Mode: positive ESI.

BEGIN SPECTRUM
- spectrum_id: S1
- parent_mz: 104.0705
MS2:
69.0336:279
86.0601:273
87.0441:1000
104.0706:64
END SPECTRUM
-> [M+H]+ of C4H9NO2, probably gamma-Aminobutyric acid, NCCCC(=O)O. Estimated probability 0.75. Observed at 3.1 min.
Ranked candidates for C4H9NO2 [M+H]+: gamma-Aminobutyric acid, NCCCC(=O)O: 0.75; none of these: 0.25
Peaks: 69.0336: C4H5O+; 86.0601: C4H8NO+; 87.0441: C4H7O2+; 104.0706: C4H10NO2+ precursor

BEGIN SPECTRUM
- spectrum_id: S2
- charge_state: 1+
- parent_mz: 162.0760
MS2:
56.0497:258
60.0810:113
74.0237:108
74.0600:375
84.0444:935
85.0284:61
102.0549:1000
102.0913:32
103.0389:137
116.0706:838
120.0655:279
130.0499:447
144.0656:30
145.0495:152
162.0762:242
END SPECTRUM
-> [M+H]+ of C6H11NO4, probably Glutamic acid gamma methyl ester, COC(=O)CCC(N)C(=O)O. Class: Carboxylic acids and derivatives. Estimated probability 0.83. Observed at 3.1 min.
Ranked candidates for C6H11NO4 [M+H]+: Glutamic acid gamma methyl ester, COC(=O)CCC(N)C(=O)O: 0.83; none of these: 0.17
Peaks: 56.0497: C3H6N+; 60.0810: C3H10N+; 74.0237: C2H4NO2+; 74.0600: C3H8NO+; 84.0444: C4H6NO+; 85.0284: C4H5O2+; 102.0549: C4H8NO2+; 103.0389: C4H7O3+; 116.0706: C5H10NO2+; 120.0655: C4H10NO3+; 130.0499: C5H8NO3+; 145.0495: C6H9O4+; 162.0762: C6H12NO4+ precursor

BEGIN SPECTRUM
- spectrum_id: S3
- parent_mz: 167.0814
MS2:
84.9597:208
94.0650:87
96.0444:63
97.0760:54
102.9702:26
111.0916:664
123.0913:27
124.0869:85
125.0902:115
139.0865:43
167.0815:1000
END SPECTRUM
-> Ion C8H11N2O2+, likely [M+H]+ of C8H10N2O2; structure open. Estimated probability 0.85. Observed at 3.1 min.
Ranked candidates for C8H10N2O2 [M+H]+: N-(2-formamidocyclohexa-1,3-dien-1-yl)formamide, O=CNC1=C(NC=O)CCC=C1: 0.10; CC1NC(=O)C2C=CCN2C1=O (in silico): 0.05; CC1NC(=O)C2CC=CN2C1=O (in silico): 0.03; none of these: 0.82
Peaks: 94.0650: C6H8N+; 96.0444: C5H6NO+; 97.0760: C5H9N2+; 111.0916: C6H11N2+; 123.0913: C7H11N2+; 139.0865: C7H11N2O+; 167.0815: C8H11N2O2+ precursor

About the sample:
Sample origin: Komagataella phaffii
Mass spectrometer: Q Exactive HF
Sample: method: HILIC BEH Amide, positive mode, ddMS2, Q Exactive HF; carbon isotope: 12C (unlabelled)
Study: Komagataella phaffii metabolites BEH Amide 10mM HCOONH4 15min
